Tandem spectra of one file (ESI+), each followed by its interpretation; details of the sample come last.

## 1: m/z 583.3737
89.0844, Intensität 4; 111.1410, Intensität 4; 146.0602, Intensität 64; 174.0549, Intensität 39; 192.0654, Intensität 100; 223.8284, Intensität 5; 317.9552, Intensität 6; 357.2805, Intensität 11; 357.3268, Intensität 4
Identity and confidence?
Likely formula C34H47NO6 ([M+NH4]+, ion C34H51N2O6+). Class: Steroids and steroid derivatives. Estimated probability 0.81. Observed at 396 s.
Structure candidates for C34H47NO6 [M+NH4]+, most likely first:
CC(CCC(=O)O)C1CCC2C3C(O)CC4CC(OC(=O)CC5C(=O)Nc6ccccc65)CCC4(C)C3CCC12C (in silico): 0.13
CC(CCC(=O)O)C1CCC2C3CC(O)C4CC(OC(=O)CC5C(=O)Nc6ccccc65)CCC4(C)C3CCC12C (in silico): 0.07
not listed: 0.80
Peak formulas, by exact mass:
357.3268: C24H41N2+
357.2805: C24H37O2+
192.0654: C10H10NO3+
174.0549: C10H8NO2+
146.0602: C9H8NO+

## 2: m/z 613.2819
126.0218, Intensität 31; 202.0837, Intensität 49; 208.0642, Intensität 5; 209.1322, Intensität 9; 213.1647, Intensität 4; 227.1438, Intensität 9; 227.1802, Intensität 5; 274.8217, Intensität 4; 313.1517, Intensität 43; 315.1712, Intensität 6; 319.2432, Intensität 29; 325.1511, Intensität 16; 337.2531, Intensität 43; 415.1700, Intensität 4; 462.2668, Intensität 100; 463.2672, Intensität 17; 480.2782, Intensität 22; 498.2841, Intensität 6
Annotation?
Tentatively 3-Sulfocholyltaurine, CC(CCC(=O)NCCS(=O)(=O)O)C1CCC2C3C(O)CC4CC(OS(=O)(=O)O)CCC4(C)C3CC(O)C12C or a related isomer (C26H45NO10S2, [M+NH4]+). Class: Steroids and steroid derivatives. Estimated probability 0.52. Observed at 400 s.
Structure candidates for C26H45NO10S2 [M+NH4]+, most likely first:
3-Sulfocholyltaurine, CC(CCC(=O)NCCS(=O)(=O)O)C1CCC2C3C(O)CC4CC(OS(=O)(=O)O)CCC4(C)C3CC(O)C12C: 0.28
CC(CCC(=O)NCCS(=O)(=O)O)C1CCC2C3C(OS(=O)(=O)O)CC4CC(O)CCC4(C)C3CC(O)C12C: 0.14
CC(CCC(=O)NCCS(=O)(=O)O)C1CCC2C3C(O)CC4CC(O)CCC4(C)C3CC(OS(=O)(=O)O)C12C (in silico): 0.03
not listed: 0.55
Peak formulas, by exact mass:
315.1712: C18H23N2O3+
313.1517: C13H29O4S2+
227.1802: C17H23+
227.1438: C16H19O+
213.1647: C16H21+
208.0642: C7H14NO4S+
126.0218: C2H8NO3S+

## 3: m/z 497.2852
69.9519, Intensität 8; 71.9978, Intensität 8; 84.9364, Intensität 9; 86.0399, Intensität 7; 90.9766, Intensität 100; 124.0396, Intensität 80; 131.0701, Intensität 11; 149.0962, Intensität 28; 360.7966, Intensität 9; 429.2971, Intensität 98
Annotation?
Small ions: 149.0962 C10H13O+, 124.0396 C6H6NO2+. Observed at 403 s.

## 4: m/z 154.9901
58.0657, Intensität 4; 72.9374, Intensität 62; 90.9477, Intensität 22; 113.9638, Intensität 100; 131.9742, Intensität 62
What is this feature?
Reads as inorganic or metal-containing ion. Estimated probability 0.80. Observed at 392 s.

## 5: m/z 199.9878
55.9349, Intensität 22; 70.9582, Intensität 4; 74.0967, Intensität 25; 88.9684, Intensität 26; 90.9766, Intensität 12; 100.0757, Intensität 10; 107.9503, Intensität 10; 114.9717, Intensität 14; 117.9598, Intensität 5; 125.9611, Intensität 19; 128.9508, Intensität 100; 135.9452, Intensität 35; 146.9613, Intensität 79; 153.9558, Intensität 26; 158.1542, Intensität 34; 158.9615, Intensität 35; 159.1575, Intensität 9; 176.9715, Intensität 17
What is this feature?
Reads as inorganic or metal-containing ion. Estimated probability 0.80. Observed at 400 s.

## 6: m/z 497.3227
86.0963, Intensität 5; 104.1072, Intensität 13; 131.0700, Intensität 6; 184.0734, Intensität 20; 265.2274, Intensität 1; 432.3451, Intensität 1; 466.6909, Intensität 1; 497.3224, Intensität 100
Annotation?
Small ions: 104.1072 C5H14NO+, 86.0963 C5H12N+. Observed at 392 s.

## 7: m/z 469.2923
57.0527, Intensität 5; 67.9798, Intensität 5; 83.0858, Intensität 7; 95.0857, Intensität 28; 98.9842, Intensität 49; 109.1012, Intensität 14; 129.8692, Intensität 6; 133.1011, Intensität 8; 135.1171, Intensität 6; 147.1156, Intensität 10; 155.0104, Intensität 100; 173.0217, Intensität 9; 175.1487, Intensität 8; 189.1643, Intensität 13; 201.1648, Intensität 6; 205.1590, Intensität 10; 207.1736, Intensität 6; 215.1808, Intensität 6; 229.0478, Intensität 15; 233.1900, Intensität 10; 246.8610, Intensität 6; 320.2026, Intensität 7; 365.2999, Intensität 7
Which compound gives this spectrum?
A weak lead: LPG O-16:1, C22H45O8P, [M+H]+. Estimated probability 0.67. Observed at 394 s.
Peak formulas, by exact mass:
233.1900: C16H25O+
229.0478: C6H14O7P+
207.1736: C14H23O+
205.1590: C14H21O+
201.1648: C15H21+
189.1643: C14H21+
175.1487: C13H19+
173.0217: C3H10O6P+
155.0104: C3H8O5P+
135.1171: C10H15+
133.1011: C10H13+
109.1012: C8H13+
98.9842: H4O4P+
95.0857: C7H11+
83.0858: C6H11+

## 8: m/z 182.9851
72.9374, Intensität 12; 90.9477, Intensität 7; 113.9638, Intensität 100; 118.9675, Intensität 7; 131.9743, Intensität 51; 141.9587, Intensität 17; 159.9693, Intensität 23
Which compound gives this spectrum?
Reads as inorganic or metal-containing ion. Estimated probability 0.80. Observed at 399 s.

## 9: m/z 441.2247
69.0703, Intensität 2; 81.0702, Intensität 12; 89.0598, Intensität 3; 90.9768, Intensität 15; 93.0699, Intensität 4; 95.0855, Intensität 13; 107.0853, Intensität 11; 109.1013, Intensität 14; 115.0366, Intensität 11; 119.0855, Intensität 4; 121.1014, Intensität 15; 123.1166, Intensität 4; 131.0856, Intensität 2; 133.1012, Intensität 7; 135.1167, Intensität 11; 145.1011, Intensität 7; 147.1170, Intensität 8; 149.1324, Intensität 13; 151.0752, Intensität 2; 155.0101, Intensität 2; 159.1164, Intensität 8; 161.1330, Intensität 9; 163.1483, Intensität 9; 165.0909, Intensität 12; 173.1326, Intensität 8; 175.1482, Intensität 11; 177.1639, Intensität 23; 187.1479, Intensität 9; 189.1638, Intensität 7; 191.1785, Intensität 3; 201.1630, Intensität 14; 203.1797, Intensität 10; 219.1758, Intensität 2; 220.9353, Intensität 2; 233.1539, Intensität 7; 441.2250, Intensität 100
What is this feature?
Likely formula C24H34O6 ([M+Na]+, ion C24H34NaO6+). Another ion of the same compound would help confirm this. Estimated probability 0.78. Observed at 398 s.
Peak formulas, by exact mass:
441.2250: precursor
233.1539: C15H21O2+
203.1797: C15H23+
201.1630: C15H21+
189.1638: C14H21+
187.1479: C14H19+
177.1639: C13H21+
175.1482: C13H19+
173.1326: C13H17+
165.0909: C10H13O2+
163.1483: C12H19+
161.1330: C12H17+
159.1164: C12H15+
151.0752: C9H11O2+
149.1324: C11H17+
147.1170: C11H15+
145.1011: C11H13+
135.1167: C10H15+
133.1012: C10H13+
131.0856: C10H11+
123.1166: C9H15+
121.1014: C9H13+
119.0855: C9H11+
115.0366: C3H8NaO3+
109.1013: C8H13+
107.0853: C8H11+
95.0855: C7H11+
93.0699: C7H9+
81.0702: C6H9+
69.0703: C5H9+

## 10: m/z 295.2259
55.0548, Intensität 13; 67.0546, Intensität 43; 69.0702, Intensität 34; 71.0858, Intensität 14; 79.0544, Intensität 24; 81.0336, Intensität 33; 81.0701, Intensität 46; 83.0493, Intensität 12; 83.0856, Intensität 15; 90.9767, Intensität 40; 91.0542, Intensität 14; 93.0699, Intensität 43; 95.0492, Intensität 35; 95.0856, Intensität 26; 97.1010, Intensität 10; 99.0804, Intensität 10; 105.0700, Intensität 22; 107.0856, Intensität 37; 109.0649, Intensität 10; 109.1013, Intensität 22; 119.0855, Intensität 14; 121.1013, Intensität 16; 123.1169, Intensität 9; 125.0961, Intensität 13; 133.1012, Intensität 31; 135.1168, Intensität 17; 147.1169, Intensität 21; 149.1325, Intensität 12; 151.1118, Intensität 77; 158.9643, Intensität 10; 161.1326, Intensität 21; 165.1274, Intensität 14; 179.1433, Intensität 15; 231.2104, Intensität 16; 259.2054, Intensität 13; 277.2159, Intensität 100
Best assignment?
Likely formula C18H30O3 ([M+H]+, ion C18H31O3+). Class: Fatty Acyls. Estimated probability 0.99. Observed at 392 s.
Peak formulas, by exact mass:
277.2159: C18H29O2+ (loss of H2O)
259.2054: C18H27O+ (loss of 2 H2O)
231.2104: C17H27+ (loss of CH2O2 + H2O)
179.1433: C12H19O+
165.1274: C11H17O+
161.1326: C12H17+
151.1118: C10H15O+
149.1325: C11H17+
147.1169: C11H15+
135.1168: C10H15+
133.1012: C10H13+
125.0961: C8H13O+
123.1169: C9H15+
121.1013: C9H13+
119.0855: C9H11+
109.1013: C8H13+
109.0649: C7H9O+
107.0856: C8H11+
105.0700: C8H9+
99.0804: C6H11O+
97.1010: C7H13+
95.0856: C7H11+
95.0492: C6H7O+
93.0699: C7H9+
91.0542: C7H7+
83.0856: C6H11+
83.0493: C5H7O+
81.0701: C6H9+
81.0336: C5H5O+
79.0544: C6H7+
71.0858: C5H11+
69.0702: C5H9+
67.0546: C5H7+
55.0548: C4H7+

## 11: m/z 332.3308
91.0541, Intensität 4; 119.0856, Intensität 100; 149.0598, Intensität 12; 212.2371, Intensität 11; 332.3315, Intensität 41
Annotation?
[M]+ of C23H42N; probably dodecyl-[(4-ethylphenyl)methyl]-dimethylazanium, CCCCCCCCCCCC[N+](C)(C)Cc1ccc(CC)cc1 or a near isomer. Class: Benzene and substituted derivatives. Estimated probability 0.72. Observed at 402 s.
Structure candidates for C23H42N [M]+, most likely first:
dodecyl-[(4-ethylphenyl)methyl]-dimethylazanium, CCCCCCCCCCCC[N+](C)(C)Cc1ccc(CC)cc1: 0.72
not listed: 0.28
Peak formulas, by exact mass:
332.3315: precursor
212.2371: C14H30N+
119.0856: C9H11+
91.0541: C7H7+

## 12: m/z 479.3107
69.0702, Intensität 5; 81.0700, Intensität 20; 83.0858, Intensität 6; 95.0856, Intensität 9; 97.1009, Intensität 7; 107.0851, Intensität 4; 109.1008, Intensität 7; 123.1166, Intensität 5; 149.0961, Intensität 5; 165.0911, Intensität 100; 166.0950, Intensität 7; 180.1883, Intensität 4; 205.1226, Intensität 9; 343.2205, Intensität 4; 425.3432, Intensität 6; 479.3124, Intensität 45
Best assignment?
Candidate ion formulas, none certain: C26H43N2O6+ (score 0.53, explains 87%). Under C26H43N2O6+: main product ions: 205.1226 C13H17O2+, 165.0911 C10H13O2+, 149.0961 C10H13O+, 123.1166 C9H15+, 109.1008 C8H13+, 107.0851 C8H11+, 97.1009 C7H13+, 95.0856 C7H11+, 83.0858 C6H11+, 81.0700 C6H9+, 69.0702 C5H9+. Observed at 399 s.

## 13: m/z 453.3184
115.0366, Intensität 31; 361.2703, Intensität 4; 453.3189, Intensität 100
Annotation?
Likely formula C24H46O6 ([M+Na]+, ion C24H46NaO6+). Estimated probability 0.71. Observed at 393 s.
Peak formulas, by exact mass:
453.3189: precursor
361.2703: C21H38NaO3+ (loss of C3H8O3)
115.0366: C3H8NaO3+

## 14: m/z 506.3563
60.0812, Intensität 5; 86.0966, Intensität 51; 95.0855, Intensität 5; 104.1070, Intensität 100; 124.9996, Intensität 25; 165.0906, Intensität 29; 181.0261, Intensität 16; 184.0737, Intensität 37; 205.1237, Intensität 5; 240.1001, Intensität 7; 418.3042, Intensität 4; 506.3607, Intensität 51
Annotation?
Small ions: 104.1070 C5H14NO+, 95.0855 C7H11+, 86.0966 C5H12N+. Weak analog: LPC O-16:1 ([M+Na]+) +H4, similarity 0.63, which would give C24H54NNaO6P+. Observed at 395 s.

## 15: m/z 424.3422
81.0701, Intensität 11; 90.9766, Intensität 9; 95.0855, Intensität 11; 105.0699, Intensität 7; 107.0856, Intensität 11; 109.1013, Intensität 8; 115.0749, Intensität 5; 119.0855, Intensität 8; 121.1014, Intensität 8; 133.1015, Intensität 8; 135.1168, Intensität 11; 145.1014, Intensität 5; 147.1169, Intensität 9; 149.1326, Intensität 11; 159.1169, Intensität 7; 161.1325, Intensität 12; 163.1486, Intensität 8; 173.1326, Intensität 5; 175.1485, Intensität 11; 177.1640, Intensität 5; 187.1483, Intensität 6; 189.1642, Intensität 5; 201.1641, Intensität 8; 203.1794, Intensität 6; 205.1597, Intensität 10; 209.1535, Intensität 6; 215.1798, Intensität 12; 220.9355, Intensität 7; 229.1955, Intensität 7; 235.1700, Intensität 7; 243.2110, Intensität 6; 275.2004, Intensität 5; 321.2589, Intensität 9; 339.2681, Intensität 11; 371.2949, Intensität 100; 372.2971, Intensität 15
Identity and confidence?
[M+NH4]+ of C25H42O4; probably Methyl Deoxycholate, COC(=O)CCC(C)C1CCC2C3CCC4CC(O)CCC4(C)C3CC(O)C12C or a near isomer. Class: Steroids and steroid derivatives. Estimated probability 0.86. Observed at 402 s.
Structure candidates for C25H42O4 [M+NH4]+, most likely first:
Methyl Deoxycholate, COC(=O)CCC(C)C1CCC2C3CCC4CC(O)CCC4(C)C3CC(O)C12C: 0.38
COC(=O)CCC(C)C1CCC2C3C(O)CC4CC(O)CCC4(C)C3CCC12C: 0.08
COC(=O)CCC(C)C1CCC2C3CC(O)C4CC(O)CCC4(C)C3CCC12C: 0.04
COC(=O)CCC(C)C1CCC2C3CCC4CC(O)CCC4(C)C3C(O)CC12C: 0.03
not listed: 0.47
Peak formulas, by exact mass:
371.2949: C25H39O2+ (loss of 2 H2O + NH3)
339.2681: C24H35O+ (loss of CH11NO3)
321.2589: C24H33+
235.1700: C15H23O2+
229.1955: C17H25+
215.1798: C16H23+
209.1535: C13H21O2+
205.1597: C14H21O+
203.1794: C15H23+
201.1641: C15H21+
189.1642: C14H21+
187.1483: C14H19+
177.1640: C13H21+
175.1485: C13H19+
173.1326: C13H17+
163.1486: C12H19+
161.1325: C12H17+
159.1169: C12H15+
149.1326: C11H17+
147.1169: C11H15+
145.1014: C11H13+
135.1168: C10H15+
133.1015: C10H13+
121.1014: C9H13+
119.0855: C9H11+
115.0749: C6H11O2+
109.1013: C8H13+
107.0856: C8H11+
105.0699: C8H9+
95.0855: C7H11+
81.0701: C6H9+

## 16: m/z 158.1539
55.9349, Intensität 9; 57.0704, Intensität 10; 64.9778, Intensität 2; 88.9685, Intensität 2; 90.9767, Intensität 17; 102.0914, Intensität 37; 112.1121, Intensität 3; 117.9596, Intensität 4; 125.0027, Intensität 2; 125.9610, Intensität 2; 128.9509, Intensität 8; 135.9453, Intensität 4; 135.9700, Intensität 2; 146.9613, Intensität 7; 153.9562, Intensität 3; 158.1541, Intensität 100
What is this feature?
Likely formula C9H19NO ([M+H]+, ion C9H20NO+). Observed at 396 s.
